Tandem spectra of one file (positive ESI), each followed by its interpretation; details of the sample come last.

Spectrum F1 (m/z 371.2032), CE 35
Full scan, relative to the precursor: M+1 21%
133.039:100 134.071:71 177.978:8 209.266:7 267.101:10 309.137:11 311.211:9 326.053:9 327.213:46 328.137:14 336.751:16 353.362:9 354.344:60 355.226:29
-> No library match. No confident formula. Mass differences fit CO2 to 327.213. Retention time: 21.6 min.

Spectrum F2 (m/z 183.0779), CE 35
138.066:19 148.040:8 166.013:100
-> Best ion formula, uncertain: C6H16O4P+. A better scan would help confirm this. Much of the strong signal is not assigned to this ion. The spectrum may be mixed. Retention time: 21.6 min.

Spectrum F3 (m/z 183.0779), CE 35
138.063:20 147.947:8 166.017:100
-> Best ion formula, uncertain: C6H16O4P+. A better scan would help confirm this. Much of the strong signal is not assigned to this ion. The spectrum may be mixed. Retention time: 21.7 min.

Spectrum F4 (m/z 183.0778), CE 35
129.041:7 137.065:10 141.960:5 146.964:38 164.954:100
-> Best ion formula, uncertain: C6H16O4P+. Much of the strong signal is not assigned to this ion. The spectrum may be mixed. Retention time: 21.9 min.

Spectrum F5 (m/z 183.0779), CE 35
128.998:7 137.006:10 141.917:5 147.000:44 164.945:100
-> Best ion formula, uncertain: C6H16O4P+. Much of the strong signal is not assigned to this ion. The spectrum may be mixed. Retention time: 22.0 min.

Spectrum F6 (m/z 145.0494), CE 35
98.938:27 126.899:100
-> Best ion formula, uncertain: C6H9O4+. Much of the strong signal is not assigned to this ion. The spectrum may be mixed. Retention time: 22.3 min.

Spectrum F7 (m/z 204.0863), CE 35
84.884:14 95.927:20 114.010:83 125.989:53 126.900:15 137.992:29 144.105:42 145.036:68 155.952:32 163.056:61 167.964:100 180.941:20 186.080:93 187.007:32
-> Best ion formula, uncertain: C8H14NO5+. The call may need more than this one scan. Much of the strong signal is not assigned to this ion. Retention time: 22.6 min.

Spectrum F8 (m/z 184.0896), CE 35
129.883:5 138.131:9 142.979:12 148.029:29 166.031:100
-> Best ion formula, uncertain: C6H15O6+. The selected precursor is its M+1 isotope peak. The spectrum may be mixed. Retention time: 22.8 min.

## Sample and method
Listed for the study as a whole: Petroselinum crispum, blank sample
Instrument: LTQ-FT (Thermo Fisher Scientific)
Sample metadata: treatment: greenhouse grown, 15N labeled; cultivar: Paramount; organism: Petroselinum crispum; tissue: shoot
Data set: LC-MS analysis of parsley
